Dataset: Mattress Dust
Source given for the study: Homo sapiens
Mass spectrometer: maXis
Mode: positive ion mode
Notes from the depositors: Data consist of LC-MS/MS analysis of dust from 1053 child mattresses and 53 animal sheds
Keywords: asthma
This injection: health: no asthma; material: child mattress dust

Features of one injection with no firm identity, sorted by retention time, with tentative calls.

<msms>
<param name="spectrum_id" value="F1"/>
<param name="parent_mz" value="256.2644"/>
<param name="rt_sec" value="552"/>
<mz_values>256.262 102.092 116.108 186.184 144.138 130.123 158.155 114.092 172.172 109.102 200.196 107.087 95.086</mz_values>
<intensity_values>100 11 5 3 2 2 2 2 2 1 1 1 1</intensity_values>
<assignment>"precursor" "C5H12NO+" "C6H14NO+" "C11H24NO+ (C5H10 lost)" "C8H18NO+" "C7H16NO+" "C9H20NO+ (C7H14 lost)" "C6H12NO+" "" "C8H13+" "" "C8H11+" "C7H11+"</assignment>
</msms>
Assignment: Likely formula C16H33NO ([M+H]+, ion C16H34NO+). Class: Fatty Acyls.
Possible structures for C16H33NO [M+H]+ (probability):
  Palmitamide, CCCCCCCCCCCCCCCC(N)=O (0.10)
  N,N-dimethyltetradecanamide, CCCCCCCCCCCCCC(=O)N(C)C (0.05)
  N-methylpentadecanamide, CCCCCCCCCCCCCCC(=O)NC (0.04)
  something else (0.81)

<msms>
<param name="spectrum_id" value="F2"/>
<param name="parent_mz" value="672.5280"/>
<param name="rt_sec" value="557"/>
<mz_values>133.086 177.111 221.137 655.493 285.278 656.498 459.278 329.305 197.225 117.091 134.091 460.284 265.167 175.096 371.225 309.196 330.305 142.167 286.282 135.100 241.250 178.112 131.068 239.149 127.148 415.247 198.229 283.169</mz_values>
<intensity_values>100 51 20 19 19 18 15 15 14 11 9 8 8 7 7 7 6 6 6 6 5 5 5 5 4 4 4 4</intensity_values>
<assignment>"" "" "C10H21O5+" "C34H71O11+ (NH3 lost)" "C18H37O2+" "C33H70NO11+ (CH4 lost)" "C20H43O11+" "C20H41O3+" "C14H29+" "C6H13O2+" "" "" "" "C8H15O4+" "C16H35O9+" "" "" "" "" "C6H15O3+" "C16H33O+" "" "C6H11O3+" "C10H23O6+" "C9H19+" "" "" "C19H23O2+"</assignment>
</msms>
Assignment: [M+NH4]+ of C34H70O11; a weak lead is CCCCCCCCCCCCCCOCCOCCOCCOCCOCCOCCOCCOCCOCCOCCO or something close to it. Class: Organooxygen compounds.
Possible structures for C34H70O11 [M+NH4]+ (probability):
  CCCCCCCCCCCCCCOCCOCCOCCOCCOCCOCCOCCOCCOCCOCCO (0.51)
  something else (0.49)

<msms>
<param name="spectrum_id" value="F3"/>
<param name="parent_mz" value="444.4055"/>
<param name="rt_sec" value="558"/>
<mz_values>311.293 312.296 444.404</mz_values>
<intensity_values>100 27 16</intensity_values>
<assignment>"C20H39O2+" "" "precursor"</assignment>
</msms>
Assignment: Tentative composition C26H54NO4+.
Possible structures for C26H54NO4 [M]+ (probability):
  CCCCCCCCCCCCCCCCCC(=O)OCC[N+](C)(C)CCOCCO (in silico) (0.11)
  something else (0.89)

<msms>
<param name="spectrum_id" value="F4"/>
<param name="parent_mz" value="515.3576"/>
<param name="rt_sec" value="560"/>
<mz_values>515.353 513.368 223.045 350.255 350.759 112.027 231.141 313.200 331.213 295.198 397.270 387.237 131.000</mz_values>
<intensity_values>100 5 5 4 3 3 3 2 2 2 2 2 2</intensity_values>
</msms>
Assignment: Tentative composition C26H52NaO8+. A better scan would help confirm this.

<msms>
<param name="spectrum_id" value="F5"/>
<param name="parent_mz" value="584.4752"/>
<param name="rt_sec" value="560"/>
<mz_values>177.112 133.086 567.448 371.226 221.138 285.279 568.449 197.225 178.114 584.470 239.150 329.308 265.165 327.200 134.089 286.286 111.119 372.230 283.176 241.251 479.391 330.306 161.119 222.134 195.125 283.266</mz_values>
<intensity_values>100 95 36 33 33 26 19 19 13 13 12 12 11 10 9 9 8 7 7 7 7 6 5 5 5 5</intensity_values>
<assignment>"" "" "C30H63O9+ (NH3 lost)" "C16H35O9+" "C10H21O5+" "C18H37O2+" "" "C14H29+" "" "precursor" "C10H23O6+" "" "C12H25O6+" "C14H31O8+" "" "" "" "" "C12H27O7+" "C16H33O+" "C26H55O7+" "" "" "C9H20NO5+" "" "C18H35O2+"</assignment>
</msms>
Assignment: [M+NH4]+ of C30H62O9; a weak lead is CCCCCCCCCCCCCCOCCOCCOCCOCCOCCOCCOCCOCCO or something close to it. Class: Organooxygen compounds.
Possible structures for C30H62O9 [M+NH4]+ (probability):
  CCCCCCCCCCCCCCOCCOCCOCCOCCOCCOCCOCCOCCO (0.52)
  something else (0.48)

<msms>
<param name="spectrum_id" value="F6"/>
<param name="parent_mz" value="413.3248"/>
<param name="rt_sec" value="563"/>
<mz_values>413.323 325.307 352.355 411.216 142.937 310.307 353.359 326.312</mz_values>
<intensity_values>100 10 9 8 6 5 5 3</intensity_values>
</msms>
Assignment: Tentative composition C22H46NaO5+. This ion alone may not settle the call.

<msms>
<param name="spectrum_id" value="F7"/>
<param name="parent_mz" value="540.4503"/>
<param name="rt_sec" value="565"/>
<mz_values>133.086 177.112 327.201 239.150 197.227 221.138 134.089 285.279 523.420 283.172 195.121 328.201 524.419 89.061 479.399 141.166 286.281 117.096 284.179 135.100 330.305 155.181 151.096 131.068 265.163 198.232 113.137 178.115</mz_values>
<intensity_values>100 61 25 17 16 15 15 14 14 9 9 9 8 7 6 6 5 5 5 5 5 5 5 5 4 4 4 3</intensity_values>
<assignment>"" "" "C14H31O8+" "C10H23O6+" "C14H29+" "" "" "C18H37O2+" "C28H59O8+ (NH3 lost)" "" "C8H19O5+" "" "C27H58NO8+ (CH4 lost)" "" "C26H55O7+ (C2H7NO lost)" "" "" "" "" "C6H15O3+" "" "C11H23+" "C6H15O4+" "" "C12H25O6+" "" "" ""</assignment>
</msms>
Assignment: Likely formula C28H58O8 ([M+NH4]+, ion C28H62NO8+). Class: Organooxygen compounds. A better scan would help confirm this.
Possible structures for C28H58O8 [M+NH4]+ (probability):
  CCCCCCCCCCCCCCOCCOCCOCCOCCOCCOCCOCCO (0.36)
  something else (0.64)

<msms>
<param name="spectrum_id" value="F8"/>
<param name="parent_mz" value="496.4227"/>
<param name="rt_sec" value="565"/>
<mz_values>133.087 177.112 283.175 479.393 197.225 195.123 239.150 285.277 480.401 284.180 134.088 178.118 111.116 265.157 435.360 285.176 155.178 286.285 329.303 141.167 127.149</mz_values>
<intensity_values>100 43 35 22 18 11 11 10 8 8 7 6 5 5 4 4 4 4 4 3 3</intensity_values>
<assignment>"" "" "C12H27O7+" "C26H55O7+ (NH3 lost)" "C14H29+" "C8H19O5+" "C10H23O6+" "" "" "" "" "" "C8H15+" "" "" "" "" "" "" "" ""</assignment>
</msms>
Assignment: Likely formula C26H54O7 ([M+NH4]+, ion C26H58NO7+). A better scan would help confirm this.
Possible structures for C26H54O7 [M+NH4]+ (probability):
  3,6,9,12,15,18-Hexaoxadotriacontan-1-ol, CCCCCCCCCCCCCCOCCOCCOCCOCCOCCOCCO (0.31)
  CCCCCCCCCCCCC(C)OCCOCCOCCOCCOCCOCCO (in silico) (0.05)
  something else (0.64)
